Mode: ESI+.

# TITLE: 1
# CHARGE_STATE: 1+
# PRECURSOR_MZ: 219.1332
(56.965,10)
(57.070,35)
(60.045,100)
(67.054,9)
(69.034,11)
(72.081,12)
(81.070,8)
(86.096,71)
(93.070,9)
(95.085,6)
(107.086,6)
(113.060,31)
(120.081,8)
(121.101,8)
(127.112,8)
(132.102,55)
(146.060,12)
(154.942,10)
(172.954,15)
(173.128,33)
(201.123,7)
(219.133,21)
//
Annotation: Tentative composition C9H19N2O4+. This scan alone may not settle the call. Retention 71 s.
Annotated peaks: 57.070 C4H9+; 60.045 C2H6NO+; 67.054 C5H7+; 69.034 C4H5O+; 72.081 C4H10N+; 81.070 C6H9+; 86.096 C5H12N+; 93.070 C7H9+; 95.085 C7H11+; 107.086 C8H11+; 113.060 C6H9O2+; 120.081 C8H10N+; 127.112 C8H15O+; 132.102 C6H14NO2+; 173.128 C8H17N2O2+; 201.123 C9H17N2O3+; 219.133 C9H19N2O4+ (precursor)

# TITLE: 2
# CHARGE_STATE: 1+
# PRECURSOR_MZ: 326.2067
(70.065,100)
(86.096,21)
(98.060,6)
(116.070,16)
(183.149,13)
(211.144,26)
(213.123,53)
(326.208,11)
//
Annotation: [M+H]+ of C16H27N3O4; a weak lead is Ile-Pro-Pro, CCC(C)C(N)C(=O)N1CCCC1C(=O)N1CCCC1C(=O)O or something close to it. Likely class: Polypeptides. Retention 72 s.
Structure candidates for C16H27N3O4 [M+H]+, most likely first: Ile-Pro-Pro, CCC(C)C(N)C(=O)N1CCCC1C(=O)N1CCCC1C(=O)O: 0.57; Leu-Pro-Pro, CC(C)CC(N)C(=O)N1CCCC1C(=O)N1CCCC1C(=O)O: 0.13; not listed: 0.30
Annotated peaks: 70.065 C4H8N+; 86.096 C5H12N+; 98.060 C5H8NO+; 116.070 C5H10NO2+; 183.149 C10H19N2O+; 211.144 C11H19N2O2+; 213.123 C10H17N2O3+; 326.208 C16H28N3O4+ (precursor)

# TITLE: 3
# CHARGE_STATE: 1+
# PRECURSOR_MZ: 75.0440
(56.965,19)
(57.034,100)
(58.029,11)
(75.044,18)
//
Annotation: C3H7O2+; most likely C3H6O2 as [M+H]+. No structure assigned. Retention 74 s.
Structure candidates, most likely first: propionate, CCC(=O)O as [M+H]+: 0.21; Reuterin, O=CCCO as [M+H]+: 0.13; Hydroxyacetone, CC(=O)CO as [M+H]+: 0.11; Glycerol, OCC(O)CO as [M+H-H2O]+: 0.05; not listed: 0.50
Annotated peaks: 57.034 C3H5O+; 75.044 C3H7O2+ (precursor)

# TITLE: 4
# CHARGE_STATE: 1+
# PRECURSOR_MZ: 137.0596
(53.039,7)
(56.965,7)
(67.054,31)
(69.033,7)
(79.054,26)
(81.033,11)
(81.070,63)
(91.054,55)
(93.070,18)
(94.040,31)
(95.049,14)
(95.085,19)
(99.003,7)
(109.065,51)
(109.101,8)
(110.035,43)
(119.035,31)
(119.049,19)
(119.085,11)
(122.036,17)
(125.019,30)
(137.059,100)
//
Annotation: C8H9O2+; most likely C8H8O2 as [M+H]+. No structure assigned. Retention 74 s.
Structure candidates for C8H8O2 [M+H]+, most likely first: Phenylacetic acid, O=C(O)Cc1ccccc1: 0.10; 4-Hydroxyphenylacetaldehyde, O=CCc1ccc(O)cc1: 0.04; not listed: 0.86
Annotated peaks: 53.039 C4H5+; 67.054 C5H7+; 69.033 C4H5O+; 79.054 C6H7+; 81.033 C5H5O+; 81.070 C6H9+; 91.054 C7H7+; 93.070 C7H9+; 95.049 C6H7O+; 109.065 C7H9O+; 119.049 C8H7O+; 122.036 C7H6O2+•; 137.059 C8H9O2+ (precursor)

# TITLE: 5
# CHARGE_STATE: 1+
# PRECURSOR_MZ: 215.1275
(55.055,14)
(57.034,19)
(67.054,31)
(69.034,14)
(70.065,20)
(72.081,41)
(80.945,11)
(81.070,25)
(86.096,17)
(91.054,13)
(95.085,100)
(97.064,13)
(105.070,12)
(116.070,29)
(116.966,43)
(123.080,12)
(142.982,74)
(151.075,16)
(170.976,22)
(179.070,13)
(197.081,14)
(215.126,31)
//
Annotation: Fragments with one fitting formula: 123.080 C8H11O+, 97.064 C6H9O+, 95.085 C7H11+, 86.096 C5H12N+, 81.070 C6H9+, 72.081 C4H10N+, 70.065 C4H8N+, 69.034 C4H5O+, 67.054 C5H7+, 57.034 C3H5O+, 55.055 C4H7+. Often a marker: 86.096 (leucine or isoleucine immonium), 70.065 (proline immonium); isomers are possible. Retention 75 s.

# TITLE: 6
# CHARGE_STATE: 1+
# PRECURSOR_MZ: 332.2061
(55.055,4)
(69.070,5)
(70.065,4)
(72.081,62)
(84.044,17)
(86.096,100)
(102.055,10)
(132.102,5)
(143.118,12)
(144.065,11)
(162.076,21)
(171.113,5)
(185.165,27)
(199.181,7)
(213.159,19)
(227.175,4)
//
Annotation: Tentative composition C16H30NO6+. Retention 76 s.
Structure candidates for C16H29NO6 [M+H]+, most likely first: 3-hydroxyundecanoyl glutamic acid, CCCCCCCCC(O)CC(=O)NC(CCC(=O)O)C(=O)O (in silico): 0.08; 3-hydroxydecanoyl L-2-aminoadipic acid, CCCCCCCC(O)CC(=O)NC(CCCC(=O)O)C(=O)O (in silico): 0.07; not listed: 0.85
Annotated peaks: 55.055 C4H7+; 69.070 C5H9+; 70.065 C4H8N+; 72.081 C4H10N+; 84.044 C4H6NO+; 86.096 C5H12N+; 102.055 C4H8NO2+; 132.102 C6H14NO2+; 144.065 C6H10NO3+; 162.076 C6H12NO4+

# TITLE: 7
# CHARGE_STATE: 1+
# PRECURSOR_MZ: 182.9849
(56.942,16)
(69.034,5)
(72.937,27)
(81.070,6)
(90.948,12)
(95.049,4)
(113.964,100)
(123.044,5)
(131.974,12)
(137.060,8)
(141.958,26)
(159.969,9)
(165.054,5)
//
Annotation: Reads as inorganic or metal-containing ion. Retention 77 s.

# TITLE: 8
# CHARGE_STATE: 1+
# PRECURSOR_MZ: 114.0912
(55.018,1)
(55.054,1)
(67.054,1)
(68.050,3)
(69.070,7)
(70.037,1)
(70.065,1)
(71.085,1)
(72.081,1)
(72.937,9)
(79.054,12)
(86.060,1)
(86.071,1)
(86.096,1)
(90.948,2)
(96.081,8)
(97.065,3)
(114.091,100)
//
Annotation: [M+H]+ of C6H11NO; best candidate, uncertain: Caprolactam, OC1=NCCCCC1. Retention 78 s.
Structure candidates, most likely first: Caprolactam, OC1=NCCCCC1 as [M+H]+: 0.53; Aminocaproic acid, NCCCCCC(=O)O as [M+H-H2O]+: 0.04; not listed: 0.43
Annotated peaks: 55.018 C3H3O+; 55.054 C4H7+; 67.054 C5H7+; 68.050 C4H6N+; 69.070 C5H9+; 70.065 C4H8N+; 71.085 C5H11+; 72.081 C4H10N+; 79.054 C6H7+; 86.060 C4H8NO+; 86.096 C5H12N+; 96.081 C6H10N+; 97.065 C6H9O+; 114.091 C6H12NO+ (precursor)

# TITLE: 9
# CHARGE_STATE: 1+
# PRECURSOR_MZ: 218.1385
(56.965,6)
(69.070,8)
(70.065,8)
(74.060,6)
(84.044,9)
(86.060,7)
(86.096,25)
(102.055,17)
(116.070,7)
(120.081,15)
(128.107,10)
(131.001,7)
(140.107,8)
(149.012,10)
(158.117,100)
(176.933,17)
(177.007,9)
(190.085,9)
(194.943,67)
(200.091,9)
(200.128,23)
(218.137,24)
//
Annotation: Ion formula C10H20NO4+; adduct and structure open. This scan alone may not settle the call. Retention 78 s.
Annotated peaks: 69.070 C5H9+; 70.065 C4H8N+; 74.060 C3H8NO+; 84.044 C4H6NO+; 86.060 C4H8NO+; 86.096 C5H12N+; 102.055 C4H8NO2+; 116.070 C5H10NO2+; 120.081 C8H10N+; 128.107 C7H14NO+; 140.107 C8H14NO+; 158.117 C8H16NO2+; 200.128 C10H18NO3+; 218.137 C10H20NO4+ (precursor)

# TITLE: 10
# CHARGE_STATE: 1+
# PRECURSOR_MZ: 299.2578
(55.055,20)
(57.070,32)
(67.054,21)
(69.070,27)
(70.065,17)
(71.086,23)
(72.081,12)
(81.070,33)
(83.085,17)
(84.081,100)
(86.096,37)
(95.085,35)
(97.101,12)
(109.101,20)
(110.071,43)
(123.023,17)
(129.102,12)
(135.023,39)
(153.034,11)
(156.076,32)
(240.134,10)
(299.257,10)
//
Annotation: Fragments with one fitting formula: 109.101 C8H13+, 97.101 C7H13+, 95.085 C7H11+, 86.096 C5H12N+, 84.081 C5H10N+, 83.085 C6H11+, 81.070 C6H9+, 72.081 C4H10N+, 71.086 C5H11+, 70.065 C4H8N+, 69.070 C5H9+, 67.054 C5H7+, 57.070 C4H9+, 55.055 C4H7+. Often a marker: 86.096 (leucine or isoleucine immonium), 84.081 (lysine or pipecolate immonium), 70.065 (proline immonium); isomers are possible. Retention 79 s.

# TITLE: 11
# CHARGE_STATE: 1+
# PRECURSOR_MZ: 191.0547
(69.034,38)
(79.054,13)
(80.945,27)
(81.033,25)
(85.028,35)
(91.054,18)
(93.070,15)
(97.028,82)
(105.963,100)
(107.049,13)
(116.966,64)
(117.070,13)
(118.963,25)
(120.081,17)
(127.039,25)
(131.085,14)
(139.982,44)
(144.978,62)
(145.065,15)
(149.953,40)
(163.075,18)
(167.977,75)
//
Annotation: Mass differences fit CH2O2 + H2O to 127.039. Fragments with one fitting formula: 127.039 C6H7O3+, 120.081 C8H10N+, 97.028 C5H5O2+, 85.028 C4H5O2+, 81.033 C5H5O+, 69.034 C4H5O+. Often a marker: 120.081 (phenylalanine immonium); isomers are possible. Retention 80 s.

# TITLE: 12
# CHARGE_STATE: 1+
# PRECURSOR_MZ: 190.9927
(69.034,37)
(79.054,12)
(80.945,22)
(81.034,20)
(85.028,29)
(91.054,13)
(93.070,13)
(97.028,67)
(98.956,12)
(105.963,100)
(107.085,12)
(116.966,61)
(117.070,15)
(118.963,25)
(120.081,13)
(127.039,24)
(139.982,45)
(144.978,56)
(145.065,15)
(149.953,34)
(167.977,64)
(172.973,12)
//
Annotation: Reads as inorganic or metal-containing ion. Retention 82 s.

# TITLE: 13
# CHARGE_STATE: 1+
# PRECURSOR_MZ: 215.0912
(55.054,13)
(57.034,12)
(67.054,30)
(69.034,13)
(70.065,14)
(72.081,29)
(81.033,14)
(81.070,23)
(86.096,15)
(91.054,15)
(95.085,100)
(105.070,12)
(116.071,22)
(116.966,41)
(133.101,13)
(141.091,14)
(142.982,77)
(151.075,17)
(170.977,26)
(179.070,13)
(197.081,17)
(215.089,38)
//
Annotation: Mass differences fit H2O to 197.081, CH2O2 + H2O to 151.075, C2H2O3 to 141.091, C6H10O4 to 69.034. Fragments with one fitting formula: 141.091 C8H13O2+, 105.070 C8H9+, 95.085 C7H11+, 91.054 C7H7+, 81.070 C6H9+, 81.033 C5H5O+, 72.081 C4H10N+, 70.065 C4H8N+, 69.034 C4H5O+, 67.054 C5H7+, 57.034 C3H5O+, 55.054 C4H7+. Retention 82 s.

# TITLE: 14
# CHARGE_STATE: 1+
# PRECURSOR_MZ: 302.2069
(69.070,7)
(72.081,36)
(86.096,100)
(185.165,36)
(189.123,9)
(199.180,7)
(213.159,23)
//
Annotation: [M+H]+ of C14H27N3O4; a weak lead is Ile-Val-Ala, CCC(C)C(N)C(=O)NC(C(=O)NC(C)C(=O)O)C(C)C or something close to it. Likely class: Polypeptides. Retention 85 s.
Structure candidates for C14H27N3O4 [M+H]+, most likely first: Ile-Val-Ala, CCC(C)C(N)C(=O)NC(C(=O)NC(C)C(=O)O)C(C)C: 0.24; Val-Ile-Ala, CCC(C)C(NC(=O)C(N)C(C)C)C(=O)NC(C)C(=O)O: 0.04; Leu-Val-Ala, CC(C)CC(N)C(=O)NC(C(=O)NC(C)C(=O)O)C(C)C: 0.03; not listed: 0.69
Annotated peaks: 69.070 C5H9+; 72.081 C4H10N+; 86.096 C5H12N+; 185.165 C10H21N2O+; 189.123 C8H17N2O3+; 199.180 C11H23N2O+; 213.159 C11H21N2O2+

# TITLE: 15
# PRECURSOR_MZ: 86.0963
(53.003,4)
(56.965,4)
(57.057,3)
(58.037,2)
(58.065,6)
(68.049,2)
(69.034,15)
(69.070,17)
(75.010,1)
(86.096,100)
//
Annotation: Ion formula C5H12N+; adduct and structure open. May be an in-source fragment. Retention 85 s.

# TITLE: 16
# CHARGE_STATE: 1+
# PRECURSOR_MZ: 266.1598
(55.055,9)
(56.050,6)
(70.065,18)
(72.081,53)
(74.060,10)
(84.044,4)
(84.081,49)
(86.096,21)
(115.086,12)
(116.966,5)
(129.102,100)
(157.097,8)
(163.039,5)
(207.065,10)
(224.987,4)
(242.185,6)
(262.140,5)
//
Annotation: Mass differences fit C6H12O6 to 86.096. Fragments with one fitting formula: 157.097 C7H13N2O2+, 129.102 C6H13N2O+, 115.086 C5H11N2O+, 86.096 C5H12N+, 84.081 C5H10N+, 74.060 C3H8NO+, 72.081 C4H10N+, 70.065 C4H8N+, 56.050 C3H6N+, 55.055 C4H7+. Often a marker: 86.096 (leucine or isoleucine immonium), 84.081 (lysine or pipecolate immonium), 70.065 (proline immonium); isomers are possible. Ranked ion formulas (unconfirmed): C12H20N5O2+, score 0.09. Retention 87 s.

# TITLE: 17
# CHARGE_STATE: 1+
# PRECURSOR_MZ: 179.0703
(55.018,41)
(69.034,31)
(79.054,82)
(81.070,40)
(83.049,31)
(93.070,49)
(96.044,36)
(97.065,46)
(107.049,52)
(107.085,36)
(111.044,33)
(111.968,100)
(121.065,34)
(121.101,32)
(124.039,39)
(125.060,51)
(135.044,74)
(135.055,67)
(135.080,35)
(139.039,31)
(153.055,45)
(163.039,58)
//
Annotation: Ion formula C10H11O3+; adduct and structure open. Retention 87 s.
Annotated peaks: 55.018 C3H3O+; 69.034 C4H5O+; 79.054 C6H7+; 81.070 C6H9+; 83.049 C5H7O+; 93.070 C7H9+; 97.065 C6H9O+; 107.049 C7H7O+; 107.085 C8H11+; 111.044 C6H7O2+; 121.065 C8H9O+; 125.060 C7H9O2+; 135.044 C8H7O2+; 135.080 C9H11O+; 139.039 C7H7O3+; 153.055 C8H9O3+; 163.039 C9H7O3+

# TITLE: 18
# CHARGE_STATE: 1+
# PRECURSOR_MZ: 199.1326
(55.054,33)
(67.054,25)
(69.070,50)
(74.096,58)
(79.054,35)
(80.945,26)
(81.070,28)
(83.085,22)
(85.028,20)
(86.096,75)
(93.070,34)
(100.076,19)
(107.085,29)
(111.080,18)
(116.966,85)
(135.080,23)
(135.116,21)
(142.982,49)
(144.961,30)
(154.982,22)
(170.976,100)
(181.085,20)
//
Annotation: Mass differences fit CH2O2 + H2O to 135.116. Fragments with one fitting formula: 135.116 C10H15+, 111.080 C7H11O+, 107.085 C8H11+, 93.070 C7H9+, 85.028 C4H5O2+, 83.085 C6H11+, 81.070 C6H9+, 79.054 C6H7+, 74.096 C4H12N+, 69.070 C5H9+, 67.054 C5H7+, 55.054 C4H7+. Retention 87 s.

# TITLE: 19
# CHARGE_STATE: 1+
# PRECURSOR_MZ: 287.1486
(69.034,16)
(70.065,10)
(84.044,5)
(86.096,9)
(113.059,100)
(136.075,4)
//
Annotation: Fragments with one fitting formula: 113.059 C6H9O2+, 86.096 C5H12N+, 70.065 C4H8N+, 69.034 C4H5O+. Retention 88 s.

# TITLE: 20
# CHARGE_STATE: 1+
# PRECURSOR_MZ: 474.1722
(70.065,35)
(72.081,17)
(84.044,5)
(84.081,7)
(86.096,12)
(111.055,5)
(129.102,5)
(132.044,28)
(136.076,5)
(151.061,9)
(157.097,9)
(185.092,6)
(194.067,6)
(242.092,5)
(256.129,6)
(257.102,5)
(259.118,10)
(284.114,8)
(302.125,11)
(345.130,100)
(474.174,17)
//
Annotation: [M+H]+ of C20H23N7O7; best candidate, uncertain: Folinic acid, Nc1nc(=O)c2c([nH]1)NCC(CNc1ccc(C(=O)NC(CCC(=O)O)C(=O)O)cc1)N2C=O. Retention 90 s.
Structure candidates for C20H23N7O7 [M+H]+, most likely first: Folinic acid, Nc1nc(=O)c2c([nH]1)NCC(CNc1ccc(C(=O)NC(CCC(=O)O)C(=O)O)cc1)N2C=O: 0.69; not listed: 0.31
Annotated peaks: 70.065 C4H8N+; 72.081 C4H10N+; 84.044 C4H6NO+; 84.081 C5H10N+; 86.096 C5H12N+; 111.055 C5H7N2O+; 129.102 C6H13N2O+; 132.044 C8H6NO+; 136.076 C8H10NO+; 151.061 C6H7N4O+; 157.097 C7H13N2O2+; 185.092 C8H13N2O3+; 194.067 C7H8N5O2+; 242.092 C13H12N3O2+; 284.114 C14H14N5O2+; 302.125 C14H16N5O3+; 345.130 C15H17N6O4+; 474.174 C20H24N7O7+ (precursor)

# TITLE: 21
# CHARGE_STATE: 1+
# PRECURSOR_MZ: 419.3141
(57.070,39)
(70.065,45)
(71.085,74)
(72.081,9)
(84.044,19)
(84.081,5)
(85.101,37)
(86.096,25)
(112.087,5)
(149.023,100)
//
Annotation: Fragments with one fitting formula: 86.096 C5H12N+, 85.101 C6H13+, 84.081 C5H10N+, 84.044 C4H6NO+, 72.081 C4H10N+, 71.085 C5H11+, 70.065 C4H8N+, 57.070 C4H9+. Often a marker: 86.096 (leucine or isoleucine immonium), 84.044 (glutamate or glutamine fragment), 70.065 (proline immonium); isomers are possible. Retention 91 s.

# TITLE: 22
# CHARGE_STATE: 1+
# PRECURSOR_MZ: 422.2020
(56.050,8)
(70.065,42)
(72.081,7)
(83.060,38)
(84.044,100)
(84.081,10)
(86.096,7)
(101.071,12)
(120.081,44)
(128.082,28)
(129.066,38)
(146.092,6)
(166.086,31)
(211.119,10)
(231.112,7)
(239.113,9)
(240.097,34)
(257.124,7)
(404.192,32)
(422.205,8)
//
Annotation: [M+H]+ of C19H27N5O6; probably Gln-Gln-Phe, NC(=O)CCC(N)C(=O)NC(CCC(N)=O)C(=O)NC(Cc1ccccc1)C(=O)O or a near isomer. Retention 91 s.
Structure candidates for C19H27N5O6 [M+H]+, most likely first: Gln-Gln-Phe, NC(=O)CCC(N)C(=O)NC(CCC(N)=O)C(=O)NC(Cc1ccccc1)C(=O)O: 0.72; not listed: 0.28
Annotated peaks: 56.050 C3H6N+; 70.065 C4H8N+; 72.081 C4H10N+; 83.060 C4H7N2+; 84.044 C4H6NO+; 84.081 C5H10N+; 86.096 C5H12N+; 101.071 C4H9N2O+; 120.081 C8H10N+; 128.082 C5H10N3O+; 129.066 C5H9N2O2+; 146.092 C5H12N3O2+; 166.086 C9H12NO2+; 211.119 C9H15N4O2+; 231.112 C13H15N2O2+; 239.113 C10H15N4O3+; 240.097 C10H14N3O4+; 257.124 C10H17N4O4+; 404.192 C19H26N5O5+; 422.205 C19H28N5O6+ (precursor)

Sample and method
Species: Mus musculus
Instrument: Q Exactive
Method: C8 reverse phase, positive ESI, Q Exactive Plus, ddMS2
Material: stomach tissue
Project: Mice GIMap Stomach Positive
